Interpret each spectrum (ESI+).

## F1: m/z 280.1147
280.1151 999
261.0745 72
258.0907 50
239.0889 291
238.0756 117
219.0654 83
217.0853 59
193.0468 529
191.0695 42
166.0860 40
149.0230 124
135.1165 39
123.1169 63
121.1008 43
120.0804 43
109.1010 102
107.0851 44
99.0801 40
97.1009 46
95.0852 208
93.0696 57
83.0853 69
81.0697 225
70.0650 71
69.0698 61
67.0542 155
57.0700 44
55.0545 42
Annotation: Tentative composition C12H19NNaO5+. This ion alone may not settle the call. Confidence 0.59. It comes off at 1.0 min.
Peaks: 280.1151 = precursor; 239.0889 = C10H16NaO5+ (C2H3N lost); 193.0468 = C8H10NaO4+ (C4H9NO lost); 191.0695 = C11H11O3+ (CH8NNaO2 lost); 166.0860 = C9H12NO2+; 149.0230 = C8H5O3+; 135.1165 = C10H15+; 123.1169 = C9H15+; 121.1008 = C9H13+; 120.0804 = C8H10N+; 109.1010 = C8H13+; 107.0851 = C8H11+; 99.0801 = C6H11O+; 97.1009 = C7H13+; 95.0852 = C7H11+; 93.0696 = C7H9+; 83.0853 = C6H11+; 81.0697 = C6H9+; 70.0650 = C4H8N+; 69.0698 = C5H9+; 67.0542 = C5H7+; 57.0700 = C4H9+; 55.0545 = C4H7+

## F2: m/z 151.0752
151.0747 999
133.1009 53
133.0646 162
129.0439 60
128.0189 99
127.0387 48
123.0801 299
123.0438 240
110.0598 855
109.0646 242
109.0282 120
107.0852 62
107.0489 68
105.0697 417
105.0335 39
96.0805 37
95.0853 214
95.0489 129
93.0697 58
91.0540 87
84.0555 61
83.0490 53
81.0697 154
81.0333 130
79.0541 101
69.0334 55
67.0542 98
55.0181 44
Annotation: The ion is C9H11O2+. May be an in-source fragment. Confidence 0.94. It comes off at 1.0 min.
Peaks: 151.0747 = precursor; 133.0646 = C9H9O+ (H2O lost); 123.0801 = C8H11O+ (CO lost); 123.0438 = C7H7O2+ (C2H4 lost); 109.0646 = C7H9O+ (C2H2O lost); 109.0282 = C6H5O2+ (C3H6 lost); 107.0852 = C8H11+ (CO2 lost); 107.0489 = C7H7O+ (C2H4O lost); 105.0697 = C8H9+ (CH2O2 lost); 105.0335 = C7H5O+ (C2H6O lost); 95.0853 = C7H11+ (C2O2 lost); 95.0489 = C6H7O+ (C3H4O lost); 93.0697 = C7H9+ (C2H2O2 lost); 91.0540 = C7H7+ (C2H4O2 lost); 83.0490 = C5H7O+ (C4H4O lost); 81.0697 = C6H9+ (C3H2O2 lost); 81.0333 = C5H5O+ (C4H6O lost); 79.0541 = C6H7+ (C3H4O2 lost); 69.0334 = C4H5O+ (C5H6O lost); 67.0542 = C5H7+ (C4H4O2 lost); 55.0181 = C3H3O+ (C6H8O lost)

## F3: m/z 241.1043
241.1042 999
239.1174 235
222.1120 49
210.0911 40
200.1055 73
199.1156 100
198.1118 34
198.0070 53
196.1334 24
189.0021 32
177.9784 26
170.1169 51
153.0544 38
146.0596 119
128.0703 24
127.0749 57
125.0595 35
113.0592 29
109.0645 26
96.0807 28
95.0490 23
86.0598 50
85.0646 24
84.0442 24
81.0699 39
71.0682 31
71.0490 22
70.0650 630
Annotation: Small ions: 127.0749 C7H11O2+, 86.0598 C4H8NO+, 81.0699 C6H9+, 70.0650 C4H8N+. It comes off at 1.0 min.

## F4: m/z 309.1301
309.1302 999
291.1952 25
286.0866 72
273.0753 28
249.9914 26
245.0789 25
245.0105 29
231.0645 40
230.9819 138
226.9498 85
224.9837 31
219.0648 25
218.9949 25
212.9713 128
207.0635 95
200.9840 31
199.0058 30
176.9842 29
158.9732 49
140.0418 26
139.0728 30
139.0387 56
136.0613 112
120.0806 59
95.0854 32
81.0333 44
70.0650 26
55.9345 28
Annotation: Small ions: 139.0387 C7H7O3+, 136.0613 C5H6N5+, 120.0806 C8H10N+, 95.0854 C7H11+, 81.0333 C5H5O+, 70.0650 C4H8N+. It comes off at 1.0 min.

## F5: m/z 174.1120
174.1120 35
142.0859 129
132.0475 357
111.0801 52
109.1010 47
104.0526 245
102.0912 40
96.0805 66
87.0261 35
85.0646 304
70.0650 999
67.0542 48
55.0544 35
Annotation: C8H16NO3+; most likely C8H15NO3 as [M+H]+. No structure assigned. Confidence 0.80. It comes off at 1.0 min.
Peaks: 174.1120 = precursor; 142.0859 = C7H12NO2+ (CH4O lost); 111.0801 = C7H11O+ (CH5NO2 lost); 102.0912 = C5H12NO+ (C3H4O2 lost); 96.0805 = C6H10N+ (C2H6O3 lost); 85.0646 = C5H9O+ (C3H7NO2 lost); 70.0650 = C4H8N+; 67.0542 = C5H7+

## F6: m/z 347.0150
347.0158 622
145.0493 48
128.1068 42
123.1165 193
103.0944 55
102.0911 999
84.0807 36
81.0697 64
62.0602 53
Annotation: Small ions: 123.1165 C9H15+, 102.0911 C5H12NO+, 81.0697 C6H9+, 62.0602 C2H8NO+. It comes off at 1.0 min.

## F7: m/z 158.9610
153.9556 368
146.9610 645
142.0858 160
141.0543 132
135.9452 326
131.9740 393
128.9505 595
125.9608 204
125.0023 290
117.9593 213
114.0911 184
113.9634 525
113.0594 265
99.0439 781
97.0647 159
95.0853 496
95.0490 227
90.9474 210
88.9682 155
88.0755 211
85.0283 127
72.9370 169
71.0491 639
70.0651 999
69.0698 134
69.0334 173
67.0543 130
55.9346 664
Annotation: Likely iron adduct ion: FeC3H5NO3+. Confidence 0.97. It comes off at 1.0 min.

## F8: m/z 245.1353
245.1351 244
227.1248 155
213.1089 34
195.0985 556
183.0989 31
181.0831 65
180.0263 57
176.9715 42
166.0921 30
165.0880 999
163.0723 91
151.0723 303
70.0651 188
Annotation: Tentative composition C8H17N6O3+. Confidence 0.70. It comes off at 1.0 min.
Ranked candidates for C8H16N6O3 [M+H]+: COCNc1nc(NCO)nc(NCOC)n1, p=30%; COCN(COC)c1nc(N)nc(NCO)n1, p=18%; none of these, p=52%
Peaks: 245.1351 = precursor; 227.1248 = C8H15N6O2+ (H2O lost); 195.0985 = C7H11N6O+ (CH6O2 lost); 181.0831 = C6H9N6O+ (C2H8O2 lost); 165.0880 = C6H9N6+ (C2H8O3 lost); 163.0723 = C6H7N6+ (C2H10O3 lost); 70.0651 = C4H8N+

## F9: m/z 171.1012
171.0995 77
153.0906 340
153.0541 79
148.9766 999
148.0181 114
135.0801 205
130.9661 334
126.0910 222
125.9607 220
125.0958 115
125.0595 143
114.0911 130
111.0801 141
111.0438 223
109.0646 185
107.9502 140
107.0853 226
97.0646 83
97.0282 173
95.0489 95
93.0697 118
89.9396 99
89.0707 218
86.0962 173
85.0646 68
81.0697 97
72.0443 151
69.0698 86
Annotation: Mass differences fit H2O to 153.0906, 2 H2O to 135.0801, C2H6O to 125.0595, CH2O2 + H2O to 107.0853. Small ions: 126.0910 C7H12NO+, 125.0958 C8H13O+, 125.0595 C7H9O2+, 114.0911 C6H12NO+, 111.0801 C7H11O+, 111.0438 C6H7O2+, 109.0646 C7H9O+, 107.0853 C8H11+, 97.0646 C6H9O+, 97.0282 C5H5O2+, 95.0489 C6H7O+, 93.0697 C7H9+, 85.0646 C5H9O+, 81.0697 C6H9+, 69.0698 C5H9+. It comes off at 1.0 min.

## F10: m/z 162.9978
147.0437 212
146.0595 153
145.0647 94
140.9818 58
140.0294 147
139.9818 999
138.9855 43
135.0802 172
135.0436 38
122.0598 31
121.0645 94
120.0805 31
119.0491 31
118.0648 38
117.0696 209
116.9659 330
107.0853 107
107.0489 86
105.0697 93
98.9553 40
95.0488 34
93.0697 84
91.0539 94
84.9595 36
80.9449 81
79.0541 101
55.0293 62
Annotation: Unassigned. It comes off at 1.0 min.

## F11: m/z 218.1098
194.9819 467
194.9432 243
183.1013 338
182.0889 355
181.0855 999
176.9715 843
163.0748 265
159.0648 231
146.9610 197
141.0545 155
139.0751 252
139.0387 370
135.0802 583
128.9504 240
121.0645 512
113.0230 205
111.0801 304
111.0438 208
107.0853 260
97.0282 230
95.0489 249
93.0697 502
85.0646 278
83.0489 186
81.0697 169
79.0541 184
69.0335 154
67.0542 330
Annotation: C10H17O5+; most likely C10H16O5 as [M+H]+. No structure assigned. The selected precursor is its M+1 isotope peak. Confidence 0.72. It comes off at 1.0 min.

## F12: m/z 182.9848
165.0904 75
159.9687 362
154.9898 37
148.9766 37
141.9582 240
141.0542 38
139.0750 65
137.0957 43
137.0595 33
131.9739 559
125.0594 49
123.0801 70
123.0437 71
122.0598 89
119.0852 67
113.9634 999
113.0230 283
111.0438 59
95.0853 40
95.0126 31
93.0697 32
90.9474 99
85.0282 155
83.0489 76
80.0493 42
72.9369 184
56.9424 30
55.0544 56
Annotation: Likely iron adduct ion: FeC5H7N2O2+. This scan alone may not settle the call. Confidence 0.92. It comes off at 1.1 min.

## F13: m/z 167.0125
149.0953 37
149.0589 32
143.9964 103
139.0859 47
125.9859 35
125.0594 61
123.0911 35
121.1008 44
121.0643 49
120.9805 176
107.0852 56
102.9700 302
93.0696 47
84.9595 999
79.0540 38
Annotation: Likely inorganic or metal-containing ion. Confidence 0.80. It comes off at 1.1 min.

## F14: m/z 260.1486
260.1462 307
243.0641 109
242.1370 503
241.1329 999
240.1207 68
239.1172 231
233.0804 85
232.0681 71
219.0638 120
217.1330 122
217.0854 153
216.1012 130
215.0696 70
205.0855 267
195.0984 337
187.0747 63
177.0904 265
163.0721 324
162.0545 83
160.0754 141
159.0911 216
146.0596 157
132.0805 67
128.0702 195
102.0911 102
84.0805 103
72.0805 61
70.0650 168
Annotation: Tentative composition C12H22NO5+. This ion alone may not settle the call. It comes off at 1.1 min.

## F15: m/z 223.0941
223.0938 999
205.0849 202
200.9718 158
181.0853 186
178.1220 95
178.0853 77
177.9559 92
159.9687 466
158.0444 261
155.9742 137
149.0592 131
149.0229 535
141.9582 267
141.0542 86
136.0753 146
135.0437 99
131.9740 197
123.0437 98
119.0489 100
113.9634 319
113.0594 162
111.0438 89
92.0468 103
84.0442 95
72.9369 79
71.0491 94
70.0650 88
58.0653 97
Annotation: Small ions: 141.0542 C7H9O3+, 113.0594 C6H9O2+, 111.0438 C6H7O2+, 84.0442 C4H6NO+, 71.0491 C4H7O+, 70.0650 C4H8N+, 58.0653 C3H8N+. It comes off at 1.1 min.

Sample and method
Organism listed for the study: Alternaria
Acquired on: Q Exactive
Study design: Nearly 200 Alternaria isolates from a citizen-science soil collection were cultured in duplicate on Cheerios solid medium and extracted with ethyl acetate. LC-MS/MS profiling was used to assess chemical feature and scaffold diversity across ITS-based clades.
Material: fungal culture extract
Extract: ethyl acetate
Time: 3 weeks
Method: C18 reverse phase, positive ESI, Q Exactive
Project: Chemical and Genetic Fungal Diversity
Keywords: LCMS, ALTERNARIA
